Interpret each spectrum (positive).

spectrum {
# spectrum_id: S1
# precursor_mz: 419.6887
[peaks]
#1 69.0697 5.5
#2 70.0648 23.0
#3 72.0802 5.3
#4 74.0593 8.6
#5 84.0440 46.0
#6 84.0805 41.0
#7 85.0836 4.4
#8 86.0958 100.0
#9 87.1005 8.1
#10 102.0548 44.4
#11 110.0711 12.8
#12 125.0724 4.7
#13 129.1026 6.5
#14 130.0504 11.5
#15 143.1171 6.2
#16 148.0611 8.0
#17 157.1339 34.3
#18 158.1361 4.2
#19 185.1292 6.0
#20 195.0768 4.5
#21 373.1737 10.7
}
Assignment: Fragments with one fitting formula: 157.1339 C8H17N2O+, 130.0504 C5H8NO3+, 129.1026 C6H13N2O+, 110.0711 C5H8N3+, 102.0548 C4H8NO2+, 86.0958 C5H12N+, 84.0805 C5H10N+, 84.0440 C4H6NO+, 74.0593 C3H8NO+, 72.0802 C4H10N+, 70.0648 C4H8N+, 69.0697 C5H9+. No formula scored well. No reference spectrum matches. tR 5.9 min.

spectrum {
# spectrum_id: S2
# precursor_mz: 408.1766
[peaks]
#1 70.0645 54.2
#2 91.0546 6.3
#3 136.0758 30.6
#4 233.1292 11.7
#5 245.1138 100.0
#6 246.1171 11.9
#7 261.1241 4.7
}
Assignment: [M+H]+ of C19H25N3O7; probably Tyr-Pro-Glu, NC(Cc1ccc(O)cc1)C(=O)N1CCCC1C(=O)NC(CCC(=O)O)C(=O)O or a near isomer. Likely class: Polypeptides. Confidence 0.77. tR 6.0 min.
Annotated peaks: m/z 261.1241 C14H17N2O3+; m/z 245.1138 C10H17N2O5+; m/z 233.1292 C13H17N2O2+; m/z 136.0758 C8H10NO+; m/z 91.0546 C7H7+; m/z 70.0645 C4H8N+
Ranked candidates for C19H25N3O7 [M+H]+: Tyr-Pro-Glu, NC(Cc1ccc(O)cc1)C(=O)N1CCCC1C(=O)NC(CCC(=O)O)C(=O)O (0.77); other (0.23)

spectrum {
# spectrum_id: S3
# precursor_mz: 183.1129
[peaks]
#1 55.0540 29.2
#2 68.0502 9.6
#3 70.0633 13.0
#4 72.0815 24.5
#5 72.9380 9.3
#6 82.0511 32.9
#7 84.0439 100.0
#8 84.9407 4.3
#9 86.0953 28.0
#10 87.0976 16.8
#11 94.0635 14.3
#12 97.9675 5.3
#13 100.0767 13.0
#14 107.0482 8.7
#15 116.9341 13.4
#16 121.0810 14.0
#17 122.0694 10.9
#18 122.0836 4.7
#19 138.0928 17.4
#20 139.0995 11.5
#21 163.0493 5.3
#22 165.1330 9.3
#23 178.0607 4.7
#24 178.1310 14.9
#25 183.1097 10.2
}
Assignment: C9H15N2O2+; most likely C9H14N2O2 as [M+H]+. No structure assigned. Confidence 0.82. tR 6.1 min.
Annotated peaks: m/z 100.0767 C5H10NO+ loss of C4H5NO; m/z 84.0439 C4H6NO+ loss of C5H9NO; m/z 72.0815 C4H10N+; m/z 68.0502 C4H6N+; m/z 55.0540 C4H7+
Ranked candidates for C9H14N2O2 [M+H]+: N-cyclobutyl-5-oxopyrrolidine-2-carboxamide, O=C1CCC(C(=O)NC2CCC2)N1 (0.07); N-(cyclopropylmethyl)-5-oxopyrrolidine-2-carboxamide, O=C1CCC(C(=O)NCC2CC2)N1 (0.06); N-(2-methylcyclopropyl)-5-oxopyrrolidine-2-carboxamide, CC1CC1NC(=O)C1CCC(=O)N1 (0.04); other (0.83)

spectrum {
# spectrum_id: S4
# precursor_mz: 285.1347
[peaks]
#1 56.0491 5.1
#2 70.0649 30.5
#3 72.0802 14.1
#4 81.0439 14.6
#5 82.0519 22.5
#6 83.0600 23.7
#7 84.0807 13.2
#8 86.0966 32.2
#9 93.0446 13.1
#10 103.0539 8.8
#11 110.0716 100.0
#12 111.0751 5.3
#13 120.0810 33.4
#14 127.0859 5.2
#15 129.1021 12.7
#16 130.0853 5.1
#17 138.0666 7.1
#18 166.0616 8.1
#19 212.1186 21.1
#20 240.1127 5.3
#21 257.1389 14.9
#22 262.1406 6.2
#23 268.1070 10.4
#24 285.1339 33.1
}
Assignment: [M+H]+ of C15H16N4O2; a weak lead is CYCLO(-HIS-PHE), O=C1NC(Cc2cnc[nH]2)C(=O)NC1Cc1ccccc1 or something close to it. Likely class: Carboxylic acids and derivatives. Confidence 0.64. tR 6.1 min.
Annotated peaks: m/z 285.1339 C15H17N4O2+ (precursor); m/z 268.1070 C15H14N3O2+ loss of NH3; m/z 257.1389 C14H17N4O+ loss of CO; m/z 240.1127 C14H14N3O+ loss of CH3NO; m/z 212.1186 C13H14N3+ loss of C2H3NO2; m/z 166.0616 C7H8N3O2+; m/z 138.0666 C6H8N3O+; m/z 127.0859 C6H11N2O+; m/z 120.0810 C8H10N+; m/z 110.0716 C5H8N3+; m/z 103.0539 C8H7+; m/z 93.0446 C5H5N2+; m/z 86.0966 C5H12N+; m/z 84.0807 C5H10N+; m/z 83.0600 C4H7N2+; m/z 81.0439 C4H5N2+; m/z 72.0802 C4H10N+; m/z 70.0649 C4H8N+; m/z 56.0491 C3H6N+
Ranked candidates: CYCLO(-HIS-PHE), O=C1NC(Cc2cnc[nH]2)C(=O)NC1Cc1ccccc1 as [M+H]+ (0.64); Phe-his, NC(Cc1ccccc1)C(=O)NC(Cc1cnc[nH]1)C(=O)O as [M+H-H2O]+ (0.05); other (0.31)

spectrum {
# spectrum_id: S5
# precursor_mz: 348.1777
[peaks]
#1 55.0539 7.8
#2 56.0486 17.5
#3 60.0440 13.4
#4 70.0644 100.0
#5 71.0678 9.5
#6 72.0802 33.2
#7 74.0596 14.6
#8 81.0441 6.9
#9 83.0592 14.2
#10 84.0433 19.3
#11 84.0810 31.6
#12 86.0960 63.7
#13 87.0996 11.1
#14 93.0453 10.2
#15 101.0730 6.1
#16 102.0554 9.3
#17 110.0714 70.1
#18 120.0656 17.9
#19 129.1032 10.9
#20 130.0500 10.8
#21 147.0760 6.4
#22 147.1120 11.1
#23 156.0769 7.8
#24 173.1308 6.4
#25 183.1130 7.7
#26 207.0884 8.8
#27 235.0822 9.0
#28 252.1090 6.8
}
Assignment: Fragments with one fitting formula: 156.0769 C6H10N3O2+, 147.0760 C5H11N2O3+, 130.0500 C5H8NO3+, 120.0656 C4H10NO3+, 110.0714 C5H8N3+, 102.0554 C4H8NO2+, 93.0453 C5H5N2+, 86.0960 C5H12N+, 84.0810 C5H10N+, 81.0441 C4H5N2+, 74.0596 C3H8NO+, 72.0802 C4H10N+, 60.0440 C2H6NO+, 55.0539 C4H7+. No formula scored well. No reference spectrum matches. tR 6.0 min.

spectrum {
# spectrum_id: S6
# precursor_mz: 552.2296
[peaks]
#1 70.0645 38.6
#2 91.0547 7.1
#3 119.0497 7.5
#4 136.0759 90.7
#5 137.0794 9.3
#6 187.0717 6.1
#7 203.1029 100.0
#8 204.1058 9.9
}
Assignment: [M+H]+ of C24H33N5O10; a weak lead is CC(NC(=O)C(N)CC(=O)O)C(=O)NC(Cc1ccc(O)cc1)C(=O)N1CCCC1C(=O)NC(CO)C(=O)O or something close to it. Likely class: Polypeptides. Confidence 0.52. tR 6.1 min.
Annotated peaks: m/z 203.1029 C8H15N2O4+; m/z 187.0717 C7H11N2O4+; m/z 136.0759 C8H10NO+; m/z 119.0497 C8H7O+; m/z 91.0547 C7H7+; m/z 70.0645 C4H8N+
Ranked candidates for C24H33N5O10 [M+H]+: CC(NC(=O)C(N)CC(=O)O)C(=O)NC(Cc1ccc(O)cc1)C(=O)N1CCCC1C(=O)NC(CO)C(=O)O (0.24); NCC(=O)NC(CCC(=O)O)C(=O)NC(Cc1ccc(O)cc1)C(=O)N1CCCC1C(=O)NC(CO)C(=O)O (in silico) (0.03); other (0.73)

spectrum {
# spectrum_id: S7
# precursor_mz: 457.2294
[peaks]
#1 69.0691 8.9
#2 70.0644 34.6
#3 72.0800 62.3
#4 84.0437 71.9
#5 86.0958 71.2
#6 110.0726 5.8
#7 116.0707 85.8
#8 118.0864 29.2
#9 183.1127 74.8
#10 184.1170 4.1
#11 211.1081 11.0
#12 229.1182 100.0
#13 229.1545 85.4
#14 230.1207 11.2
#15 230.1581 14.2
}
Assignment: Tentative composition C20H33N4O8+. Confidence 0.58. tR 6.1 min.
Annotated peaks: m/z 229.1545 C11H21N2O3+; m/z 229.1182 C10H17N2O4+; m/z 211.1081 C10H15N2O3+; m/z 183.1127 C9H15N2O2+; m/z 118.0864 C5H12NO2+; m/z 116.0707 C5H10NO2+; m/z 86.0958 C5H12N+; m/z 84.0437 C4H6NO+; m/z 72.0800 C4H10N+; m/z 70.0644 C4H8N+; m/z 69.0691 C5H9+

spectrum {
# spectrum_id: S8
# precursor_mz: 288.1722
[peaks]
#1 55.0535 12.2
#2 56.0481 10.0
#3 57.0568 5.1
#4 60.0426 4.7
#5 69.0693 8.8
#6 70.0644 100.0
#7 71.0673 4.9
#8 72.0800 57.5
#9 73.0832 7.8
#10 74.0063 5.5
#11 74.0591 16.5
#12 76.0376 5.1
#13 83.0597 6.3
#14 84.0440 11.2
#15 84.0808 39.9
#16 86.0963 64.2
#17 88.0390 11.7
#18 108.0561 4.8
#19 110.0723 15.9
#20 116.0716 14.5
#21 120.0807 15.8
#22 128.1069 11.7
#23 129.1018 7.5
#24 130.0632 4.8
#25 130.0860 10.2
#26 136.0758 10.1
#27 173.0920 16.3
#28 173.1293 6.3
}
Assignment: Fragments with one fitting formula: 136.0758 C8H10NO+, 120.0807 C8H10N+, 88.0390 C3H6NO2+, 86.0963 C5H12N+, 84.0808 C5H10N+, 84.0440 C4H6NO+, 83.0597 C4H7N2+, 70.0644 C4H8N+, 69.0693 C5H9+, 55.0535 C4H7+. No formula scored well. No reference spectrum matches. tR 6.0 min.

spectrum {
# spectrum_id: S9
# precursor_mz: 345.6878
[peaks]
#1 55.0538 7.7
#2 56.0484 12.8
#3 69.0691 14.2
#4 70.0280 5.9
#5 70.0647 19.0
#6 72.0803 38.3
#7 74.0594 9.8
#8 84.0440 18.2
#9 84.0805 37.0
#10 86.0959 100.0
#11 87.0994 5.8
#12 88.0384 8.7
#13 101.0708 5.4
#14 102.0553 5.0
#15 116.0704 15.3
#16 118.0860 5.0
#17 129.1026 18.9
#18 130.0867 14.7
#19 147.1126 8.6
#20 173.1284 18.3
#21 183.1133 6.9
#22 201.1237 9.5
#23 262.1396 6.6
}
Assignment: Fragments with one fitting formula: 130.0867 C6H12NO2+, 129.1026 C6H13N2O+, 116.0704 C5H10NO2+, 102.0553 C4H8NO2+, 101.0708 C4H9N2O+, 86.0959 C5H12N+, 84.0805 C5H10N+, 84.0440 C4H6NO+, 74.0594 C3H8NO+, 72.0803 C4H10N+, 70.0647 C4H8N+, 70.0280 C3H4NO+, 55.0538 C4H7+. No formula scored well. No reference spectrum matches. tR 6.0 min.

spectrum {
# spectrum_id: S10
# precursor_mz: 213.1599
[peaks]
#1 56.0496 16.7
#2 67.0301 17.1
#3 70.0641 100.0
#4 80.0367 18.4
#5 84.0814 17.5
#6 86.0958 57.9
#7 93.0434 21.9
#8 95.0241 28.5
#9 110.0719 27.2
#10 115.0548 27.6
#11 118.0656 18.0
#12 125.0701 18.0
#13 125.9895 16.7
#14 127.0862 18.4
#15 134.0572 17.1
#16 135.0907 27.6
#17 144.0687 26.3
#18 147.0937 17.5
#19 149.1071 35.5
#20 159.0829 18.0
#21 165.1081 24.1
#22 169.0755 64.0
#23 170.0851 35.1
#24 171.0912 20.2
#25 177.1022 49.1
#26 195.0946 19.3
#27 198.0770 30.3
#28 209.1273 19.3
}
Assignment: Tentative composition C11H21N2O2+. tR 6.0 min.

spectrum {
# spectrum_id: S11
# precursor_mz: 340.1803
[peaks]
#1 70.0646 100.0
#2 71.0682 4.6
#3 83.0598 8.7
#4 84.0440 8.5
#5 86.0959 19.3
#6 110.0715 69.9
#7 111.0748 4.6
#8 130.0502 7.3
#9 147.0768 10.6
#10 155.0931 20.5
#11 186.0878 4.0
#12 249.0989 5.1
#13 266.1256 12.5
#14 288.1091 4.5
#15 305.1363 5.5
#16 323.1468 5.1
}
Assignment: Fragments with one fitting formula: 130.0502 C5H8NO3+, 86.0959 C5H12N+, 84.0440 C4H6NO+, 83.0598 C4H7N2+, 70.0646 C4H8N+. No formula scored well. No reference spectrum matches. tR 6.1 min.

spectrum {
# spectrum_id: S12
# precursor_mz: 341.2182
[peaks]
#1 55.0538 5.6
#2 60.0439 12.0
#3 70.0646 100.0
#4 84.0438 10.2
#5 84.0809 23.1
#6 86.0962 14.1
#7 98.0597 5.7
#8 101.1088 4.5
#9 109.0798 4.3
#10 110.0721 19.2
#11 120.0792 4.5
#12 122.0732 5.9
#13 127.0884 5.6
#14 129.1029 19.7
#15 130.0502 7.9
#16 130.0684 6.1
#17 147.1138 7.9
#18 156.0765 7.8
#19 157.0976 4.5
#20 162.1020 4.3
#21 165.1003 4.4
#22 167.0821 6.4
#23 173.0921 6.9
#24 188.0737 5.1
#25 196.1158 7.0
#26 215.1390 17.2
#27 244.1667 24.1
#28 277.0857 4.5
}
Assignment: [M+H]+ of C16H28N4O4; a weak lead is prolylprolyllysine, NCCCCC(NC(=O)C1CCCN1C(=O)C1CCCN1)C(=O)O or something close to it. Confidence 0.54. tR 6.0 min.
Annotated peaks: m/z 244.1667 C11H22N3O3+ loss of C5H7NO; m/z 215.1390 C10H19N2O3+; m/z 173.0921 C7H13N2O3+; m/z 167.0821 C8H11N2O2+; m/z 162.1020 C9H12N3+; m/z 157.0976 C7H13N2O2+; m/z 156.0765 C6H10N3O2+; m/z 147.1138 C6H15N2O2+; m/z 130.0502 C5H8NO3+; m/z 129.1029 C6H13N2O+; m/z 110.0721 C5H8N3+; m/z 98.0597 C5H8NO+; m/z 86.0962 C5H12N+; m/z 84.0809 C5H10N+; m/z 84.0438 C4H6NO+; m/z 70.0646 C4H8N+; m/z 60.0439 C2H6NO+; m/z 55.0538 C4H7+
Ranked candidates for C16H28N4O4 [M+H]+: prolylprolyllysine, NCCCCC(NC(=O)C1CCCN1C(=O)C1CCCN1)C(=O)O (0.20); other (0.80)

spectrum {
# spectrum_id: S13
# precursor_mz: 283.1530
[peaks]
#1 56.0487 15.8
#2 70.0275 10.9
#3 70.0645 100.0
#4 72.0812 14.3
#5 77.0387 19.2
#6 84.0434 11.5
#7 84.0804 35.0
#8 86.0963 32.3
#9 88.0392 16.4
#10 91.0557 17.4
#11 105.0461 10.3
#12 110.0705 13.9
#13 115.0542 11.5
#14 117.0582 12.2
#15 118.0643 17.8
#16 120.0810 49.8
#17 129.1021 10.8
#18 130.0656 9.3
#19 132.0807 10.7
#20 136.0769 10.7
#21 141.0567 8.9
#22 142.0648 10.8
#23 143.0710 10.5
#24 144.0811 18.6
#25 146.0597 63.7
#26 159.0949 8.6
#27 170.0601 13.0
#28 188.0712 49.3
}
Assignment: Fragments with one fitting formula: 144.0811 C10H10N+, 143.0710 C7H11O3+, 142.0648 C10H8N+, 132.0807 C9H10N+, 130.0656 C9H8N+, 120.0810 C8H10N+, 115.0542 C9H7+, 88.0392 C3H6NO2+, 86.0963 C5H12N+, 84.0804 C5H10N+, 77.0387 C6H5+, 72.0812 C4H10N+, 70.0645 C4H8N+, 56.0487 C3H6N+. No formula scored well. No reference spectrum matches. tR 6.1 min.

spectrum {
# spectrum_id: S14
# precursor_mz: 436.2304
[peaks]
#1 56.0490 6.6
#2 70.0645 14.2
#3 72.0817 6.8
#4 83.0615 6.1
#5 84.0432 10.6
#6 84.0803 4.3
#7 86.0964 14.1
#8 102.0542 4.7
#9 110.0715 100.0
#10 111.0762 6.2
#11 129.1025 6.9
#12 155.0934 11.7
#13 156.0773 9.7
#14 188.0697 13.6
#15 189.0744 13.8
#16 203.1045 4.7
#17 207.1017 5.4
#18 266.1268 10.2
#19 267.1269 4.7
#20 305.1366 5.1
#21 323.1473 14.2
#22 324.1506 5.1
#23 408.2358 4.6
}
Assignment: Tentative composition C19H30N7O5+. This scan alone may not settle the call. Confidence 0.69. tR 6.1 min.
Annotated peaks: m/z 408.2358 C18H30N7O4+ loss of CO; m/z 323.1473 C13H19N6O4+; m/z 305.1366 C13H17N6O3+; m/z 266.1268 C13H18N2O4+•; m/z 207.1017 C12H15O3+; m/z 203.1045 C9H11N6+; m/z 188.0697 C9H8N4O+•; m/z 156.0773 C6H10N3O2+; m/z 155.0934 C6H11N4O+; m/z 129.1025 C6H13N2O+; m/z 110.0715 C5H8N3+; m/z 102.0542 C4H8NO2+; m/z 86.0964 C5H12N+; m/z 84.0803 C5H10N+; m/z 72.0817 C4H10N+; m/z 70.0645 C4H8N+; m/z 56.0490 C3H6N+

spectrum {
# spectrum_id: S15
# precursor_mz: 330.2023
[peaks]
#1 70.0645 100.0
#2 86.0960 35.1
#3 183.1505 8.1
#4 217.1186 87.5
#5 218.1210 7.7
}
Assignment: [M+H]+ of C15H27N3O5; a weak lead is Ile-Pro-Thr, CCC(C)C(N)C(=O)N1CCCC1C(=O)NC(C(=O)O)C(C)O or something close to it. Likely class: Carboxylic acids and derivatives. Confidence 0.61. tR 6.1 min.
Annotated peaks: m/z 217.1186 C9H17N2O4+; m/z 86.0960 C5H12N+; m/z 70.0645 C4H8N+
Ranked candidates for C15H27N3O5 [M+H]+: Ile-Pro-Thr, CCC(C)C(N)C(=O)N1CCCC1C(=O)NC(C(=O)O)C(C)O (0.61); Leu-Pro-Thr, CC(C)CC(N)C(=O)N1CCCC1C(=O)NC(C(=O)O)C(C)O (0.12); other (0.27)

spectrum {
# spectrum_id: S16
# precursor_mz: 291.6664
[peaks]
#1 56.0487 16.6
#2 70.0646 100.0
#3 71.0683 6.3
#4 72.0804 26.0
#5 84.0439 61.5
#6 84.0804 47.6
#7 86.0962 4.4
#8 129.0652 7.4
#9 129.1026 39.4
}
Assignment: Fragments with one fitting formula: 84.0804 C5H10N+, 84.0439 C4H6NO+, 72.0804 C4H10N+, 70.0646 C4H8N+. No formula scored well. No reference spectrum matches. tR 6.1 min.

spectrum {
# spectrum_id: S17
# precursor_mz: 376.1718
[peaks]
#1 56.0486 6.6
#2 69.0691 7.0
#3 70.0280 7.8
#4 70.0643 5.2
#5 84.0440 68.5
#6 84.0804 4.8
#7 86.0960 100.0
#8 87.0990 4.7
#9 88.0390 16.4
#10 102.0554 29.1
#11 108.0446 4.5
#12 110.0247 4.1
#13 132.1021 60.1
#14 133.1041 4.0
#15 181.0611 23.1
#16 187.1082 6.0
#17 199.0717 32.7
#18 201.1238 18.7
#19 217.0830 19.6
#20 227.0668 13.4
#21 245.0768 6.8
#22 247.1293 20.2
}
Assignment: [M+H]+ of C15H25N3O8; a weak lead is Glu-Asp-Ile, CCC(C)C(NC(=O)C(CC(=O)O)NC(=O)C(N)CCC(=O)O)C(=O)O or something close to it. Likely class: Polypeptides. Confidence 0.52. tR 6.0 min.
Annotated peaks: m/z 247.1293 C10H19N2O5+; m/z 245.0768 C9H13N2O6+; m/z 227.0668 C9H11N2O5+; m/z 217.0830 C8H13N2O5+; m/z 201.1238 C9H17N2O3+; m/z 199.0717 C8H11N2O4+; m/z 187.1082 C8H15N2O3+; m/z 181.0611 C8H9N2O3+; m/z 132.1021 C6H14NO2+; m/z 110.0247 C5H4NO2+; m/z 108.0446 C6H6NO+; m/z 102.0554 C4H8NO2+; m/z 88.0390 C3H6NO2+; m/z 86.0960 C5H12N+; m/z 84.0804 C5H10N+; m/z 84.0440 C4H6NO+; m/z 70.0643 C4H8N+; m/z 70.0280 C3H4NO+; m/z 69.0691 C5H9+; m/z 56.0486 C3H6N+
Ranked candidates for C15H25N3O8 [M+H]+: Glu-Asp-Ile, CCC(C)C(NC(=O)C(CC(=O)O)NC(=O)C(N)CCC(=O)O)C(=O)O (0.28); Glu-Asp-Leu, CC(C)CC(NC(=O)C(CC(=O)O)NC(=O)C(N)CCC(=O)O)C(=O)O (0.05); other (0.67)

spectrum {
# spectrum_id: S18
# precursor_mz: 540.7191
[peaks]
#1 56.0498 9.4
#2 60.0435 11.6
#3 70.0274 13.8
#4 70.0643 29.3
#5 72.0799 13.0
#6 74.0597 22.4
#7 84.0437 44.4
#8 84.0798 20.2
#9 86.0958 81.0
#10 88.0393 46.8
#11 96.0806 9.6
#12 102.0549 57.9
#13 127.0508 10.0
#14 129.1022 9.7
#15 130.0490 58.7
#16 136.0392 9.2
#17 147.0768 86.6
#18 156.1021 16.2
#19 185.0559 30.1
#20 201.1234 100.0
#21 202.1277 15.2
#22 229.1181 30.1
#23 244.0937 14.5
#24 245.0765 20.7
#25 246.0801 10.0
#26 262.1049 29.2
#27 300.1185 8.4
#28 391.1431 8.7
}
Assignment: Fragments with one fitting formula: 156.1021 C8H14NO2+, 147.0768 C5H11N2O3+, 102.0549 C4H8NO2+, 96.0806 C6H10N+, 88.0393 C3H6NO2+, 86.0958 C5H12N+, 84.0437 C4H6NO+, 74.0597 C3H8NO+, 56.0498 C3H6N+. No formula scored well. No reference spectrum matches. tR 6.2 min.

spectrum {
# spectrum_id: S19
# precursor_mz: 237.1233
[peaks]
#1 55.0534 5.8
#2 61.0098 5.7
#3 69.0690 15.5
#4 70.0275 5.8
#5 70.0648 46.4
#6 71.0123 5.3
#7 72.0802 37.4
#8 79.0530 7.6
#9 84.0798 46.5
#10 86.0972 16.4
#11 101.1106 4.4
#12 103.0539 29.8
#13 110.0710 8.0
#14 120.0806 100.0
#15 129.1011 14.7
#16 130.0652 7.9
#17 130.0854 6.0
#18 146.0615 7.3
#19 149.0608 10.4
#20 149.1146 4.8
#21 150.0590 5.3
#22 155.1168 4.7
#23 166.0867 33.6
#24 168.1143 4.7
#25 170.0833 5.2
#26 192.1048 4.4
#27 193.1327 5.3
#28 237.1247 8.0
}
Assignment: [M+H]+ of C12H16N2O3; a weak lead is Ala-phe, CC(N)C(=O)NC(Cc1ccccc1)C(=O)O or something close to it. Likely class: Carboxylic acids and derivatives. Confidence 0.58. tR 6.0 min.
Annotated peaks: m/z 237.1247 C12H17N2O3+ (precursor); m/z 166.0867 C9H12NO2+ loss of C3H5NO; m/z 130.0854 C6H12NO2+; m/z 130.0652 C9H8N+; m/z 120.0806 C8H10N+; m/z 103.0539 C8H7+; m/z 86.0972 C5H12N+; m/z 72.0802 C4H10N+; m/z 71.0123 C3H3O2+; m/z 70.0648 C4H8N+; m/z 69.0690 C5H9+; m/z 55.0534 C4H7+
Ranked candidates for C12H16N2O3 [M+H]+: Ala-phe, CC(N)C(=O)NC(Cc1ccccc1)C(=O)O (0.21); beta-Ala-Phe, NCCC(=O)NC(Cc1ccccc1)C(=O)O (0.06); other (0.73)

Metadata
Organism or sample type: Pseudomonas aeruginosa
Mass spectrometer: timsTOF Pro
Study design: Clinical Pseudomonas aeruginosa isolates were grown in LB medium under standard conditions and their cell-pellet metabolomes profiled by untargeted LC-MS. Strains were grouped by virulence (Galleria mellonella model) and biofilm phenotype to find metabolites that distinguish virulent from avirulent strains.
This injection: extract: methanol; strain: isolate Psae1439; material: bacterial cell pellet; medium: LB medium; method: reversed-phase C18 LC-MS, ESI positive, timsTOF Pro; time: grown to OD600 about 2
Title: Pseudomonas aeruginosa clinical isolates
